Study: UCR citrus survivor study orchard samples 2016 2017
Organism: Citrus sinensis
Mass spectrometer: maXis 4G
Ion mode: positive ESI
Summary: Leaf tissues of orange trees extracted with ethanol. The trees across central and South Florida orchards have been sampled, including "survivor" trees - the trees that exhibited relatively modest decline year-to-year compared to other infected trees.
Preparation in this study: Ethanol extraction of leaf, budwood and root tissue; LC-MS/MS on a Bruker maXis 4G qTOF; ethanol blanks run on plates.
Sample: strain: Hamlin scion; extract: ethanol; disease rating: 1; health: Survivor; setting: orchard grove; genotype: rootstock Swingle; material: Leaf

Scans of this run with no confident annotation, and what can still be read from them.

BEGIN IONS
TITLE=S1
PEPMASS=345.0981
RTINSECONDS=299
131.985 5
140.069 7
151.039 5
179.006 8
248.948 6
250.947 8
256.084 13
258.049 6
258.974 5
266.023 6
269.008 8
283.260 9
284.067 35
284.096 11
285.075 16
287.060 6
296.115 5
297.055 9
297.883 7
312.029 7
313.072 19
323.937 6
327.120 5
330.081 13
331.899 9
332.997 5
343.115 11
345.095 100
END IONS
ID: Ion formula C18H17O7+; adduct and structure open. A better scan would help confirm this.

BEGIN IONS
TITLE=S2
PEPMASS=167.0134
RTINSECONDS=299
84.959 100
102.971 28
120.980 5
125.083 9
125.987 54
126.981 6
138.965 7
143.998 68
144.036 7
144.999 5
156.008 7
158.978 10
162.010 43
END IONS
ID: Likely inorganic or metal-containing ion. Confidence 0.80.

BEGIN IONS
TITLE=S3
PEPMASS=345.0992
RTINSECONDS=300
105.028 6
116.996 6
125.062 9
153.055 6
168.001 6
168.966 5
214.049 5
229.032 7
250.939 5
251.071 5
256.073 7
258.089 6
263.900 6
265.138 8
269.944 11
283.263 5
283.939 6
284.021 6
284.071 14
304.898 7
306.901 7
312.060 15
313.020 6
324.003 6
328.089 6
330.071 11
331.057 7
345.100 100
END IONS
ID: Ion formula C18H17O7+; adduct and structure open. A better scan would help confirm this.

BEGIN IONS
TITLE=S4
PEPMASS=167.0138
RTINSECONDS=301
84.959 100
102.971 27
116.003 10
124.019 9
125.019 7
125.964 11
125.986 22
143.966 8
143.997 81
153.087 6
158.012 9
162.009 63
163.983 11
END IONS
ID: Reads as manganese adduct ion (MnC6H10NO+). Confidence 0.63.

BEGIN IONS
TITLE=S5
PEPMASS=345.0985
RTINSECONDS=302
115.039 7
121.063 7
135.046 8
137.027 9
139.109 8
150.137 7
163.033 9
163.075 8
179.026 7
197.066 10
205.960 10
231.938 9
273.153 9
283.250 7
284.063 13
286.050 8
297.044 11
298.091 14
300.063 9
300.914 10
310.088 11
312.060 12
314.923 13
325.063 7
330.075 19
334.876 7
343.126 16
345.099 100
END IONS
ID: Ion formula C18H17O7+; adduct and structure open. A better scan would help confirm this.

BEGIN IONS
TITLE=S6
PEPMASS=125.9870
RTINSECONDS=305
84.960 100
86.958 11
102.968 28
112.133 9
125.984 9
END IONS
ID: Reads as iron adduct ion (FeC3H6N2+). A better scan would help confirm this. Confidence 0.91.

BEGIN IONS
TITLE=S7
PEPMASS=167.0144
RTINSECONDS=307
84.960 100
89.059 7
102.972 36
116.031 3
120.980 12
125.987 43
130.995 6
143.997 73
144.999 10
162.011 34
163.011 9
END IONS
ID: Reads as manganese adduct ion (MnC6H10NO+). Confidence 0.63.

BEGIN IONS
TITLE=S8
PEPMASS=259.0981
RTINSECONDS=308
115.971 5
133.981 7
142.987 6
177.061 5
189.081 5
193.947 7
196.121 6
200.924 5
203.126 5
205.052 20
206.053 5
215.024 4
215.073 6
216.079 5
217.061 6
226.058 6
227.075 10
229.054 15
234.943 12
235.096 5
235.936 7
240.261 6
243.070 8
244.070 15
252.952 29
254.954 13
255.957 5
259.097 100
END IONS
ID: Ion formula C15H15O4+; adduct and structure open. A better scan would help confirm this. Much of the strong signal is not assigned to this ion.

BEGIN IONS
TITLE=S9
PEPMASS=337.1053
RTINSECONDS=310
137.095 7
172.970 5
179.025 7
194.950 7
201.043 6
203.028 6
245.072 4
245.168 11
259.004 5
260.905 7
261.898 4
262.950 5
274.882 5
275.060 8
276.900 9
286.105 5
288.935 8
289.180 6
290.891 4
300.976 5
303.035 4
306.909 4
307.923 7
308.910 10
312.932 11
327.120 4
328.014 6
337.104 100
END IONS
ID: Ion formula C18H18NaO5+; adduct and structure open. Another ion of the same compound would help confirm this.

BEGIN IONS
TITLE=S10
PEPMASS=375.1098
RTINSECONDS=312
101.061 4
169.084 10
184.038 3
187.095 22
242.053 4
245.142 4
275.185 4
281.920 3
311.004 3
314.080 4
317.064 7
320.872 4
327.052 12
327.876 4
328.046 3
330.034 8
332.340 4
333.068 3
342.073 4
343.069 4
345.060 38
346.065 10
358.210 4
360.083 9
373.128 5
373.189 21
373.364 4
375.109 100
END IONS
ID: Ion formula probably C19H19O8+.

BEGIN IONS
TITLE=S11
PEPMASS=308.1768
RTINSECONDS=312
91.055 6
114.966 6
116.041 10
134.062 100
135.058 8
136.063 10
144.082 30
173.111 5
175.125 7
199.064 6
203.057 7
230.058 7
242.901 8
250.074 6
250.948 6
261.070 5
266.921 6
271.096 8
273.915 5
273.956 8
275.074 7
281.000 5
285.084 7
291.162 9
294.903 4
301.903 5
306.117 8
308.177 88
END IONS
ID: Ion C19H22N3O+, likely [M+H]+ of C19H21N3O; structure open. Much of the strong signal is not assigned to this ion.

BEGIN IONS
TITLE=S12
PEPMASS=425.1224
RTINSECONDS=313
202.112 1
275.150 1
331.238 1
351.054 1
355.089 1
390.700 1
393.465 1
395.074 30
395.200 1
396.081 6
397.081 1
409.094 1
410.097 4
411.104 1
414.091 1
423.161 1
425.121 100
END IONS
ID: Ion C21H22NaO8+, likely [M+Na]+ of C21H22O8; structure open. A better scan would help confirm this. Confidence 0.78.
Assigned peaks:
  m/z 395.074 C19H16NaO8+
  m/z 411.104 C20H20NaO8+
  m/z 425.121 precursor

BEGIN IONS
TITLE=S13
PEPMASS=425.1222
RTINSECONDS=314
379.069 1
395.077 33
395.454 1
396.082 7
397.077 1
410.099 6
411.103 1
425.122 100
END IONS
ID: Likely Nobiletin, COc1ccc(-c2cc(=O)c3c(OC)c(OC)c(OC)c(OC)c3o2)cc1OC (C21H22O8, [M+Na]+). Confidence 0.72.
Assigned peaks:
  m/z 395.077 C19H16NaO8+
  m/z 425.122 precursor
Structure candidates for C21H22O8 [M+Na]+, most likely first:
  Nobiletin, COc1ccc(-c2cc(=O)c3c(OC)c(OC)c(OC)c(OC)c3o2)cc1OC (0.72)
  not listed (0.28)

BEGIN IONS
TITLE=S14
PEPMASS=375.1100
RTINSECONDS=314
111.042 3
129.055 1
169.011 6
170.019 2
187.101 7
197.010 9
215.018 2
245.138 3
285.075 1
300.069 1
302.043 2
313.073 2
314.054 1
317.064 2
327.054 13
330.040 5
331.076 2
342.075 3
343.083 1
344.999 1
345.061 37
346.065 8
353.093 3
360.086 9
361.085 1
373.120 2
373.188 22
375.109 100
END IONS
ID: Ion formula C19H19O8+; adduct and structure open. A better scan would help confirm this.

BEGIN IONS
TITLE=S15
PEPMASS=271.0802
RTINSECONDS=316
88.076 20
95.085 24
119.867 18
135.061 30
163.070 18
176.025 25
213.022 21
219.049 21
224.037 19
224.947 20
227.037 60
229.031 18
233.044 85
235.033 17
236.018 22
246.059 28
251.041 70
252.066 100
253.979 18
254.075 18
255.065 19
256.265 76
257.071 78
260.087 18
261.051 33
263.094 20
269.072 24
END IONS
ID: Mass differences fit C3H6 to 229.031. Low-mass fragments fit 88.076 C4H10NO+.

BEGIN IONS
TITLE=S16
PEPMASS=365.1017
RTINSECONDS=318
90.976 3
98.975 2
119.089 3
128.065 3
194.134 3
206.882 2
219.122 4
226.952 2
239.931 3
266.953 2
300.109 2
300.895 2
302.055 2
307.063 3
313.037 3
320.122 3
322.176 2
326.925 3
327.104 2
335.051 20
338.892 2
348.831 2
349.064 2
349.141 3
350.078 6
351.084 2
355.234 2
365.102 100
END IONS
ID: Ion formula C19H18NaO6+; adduct and structure open. A better scan would help confirm this.

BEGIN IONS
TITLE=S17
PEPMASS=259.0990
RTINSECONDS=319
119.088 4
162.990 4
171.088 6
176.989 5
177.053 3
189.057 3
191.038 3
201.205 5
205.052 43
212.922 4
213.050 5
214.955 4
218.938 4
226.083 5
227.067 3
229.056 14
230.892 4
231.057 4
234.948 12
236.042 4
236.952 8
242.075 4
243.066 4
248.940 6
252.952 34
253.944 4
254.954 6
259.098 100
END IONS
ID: Ion formula C15H15O4+; adduct and structure open. A better scan would help confirm this. Much of the strong signal is not assigned to this ion.

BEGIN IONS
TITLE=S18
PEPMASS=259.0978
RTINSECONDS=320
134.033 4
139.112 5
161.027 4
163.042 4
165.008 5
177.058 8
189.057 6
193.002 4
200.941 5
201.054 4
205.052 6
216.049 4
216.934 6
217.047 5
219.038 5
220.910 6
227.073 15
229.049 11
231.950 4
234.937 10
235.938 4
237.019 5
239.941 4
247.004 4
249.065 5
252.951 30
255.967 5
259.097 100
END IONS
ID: Ion formula C15H15O4+; adduct and structure open. A better scan would help confirm this.

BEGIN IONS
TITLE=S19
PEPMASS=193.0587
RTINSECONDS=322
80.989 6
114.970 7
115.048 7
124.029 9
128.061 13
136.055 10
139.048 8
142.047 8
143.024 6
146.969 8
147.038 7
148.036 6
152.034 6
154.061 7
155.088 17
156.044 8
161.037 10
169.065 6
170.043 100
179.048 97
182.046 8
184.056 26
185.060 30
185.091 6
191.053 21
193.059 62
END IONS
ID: Reads as calcium adduct ion (CaC6H17O2S+). Confidence 0.65.
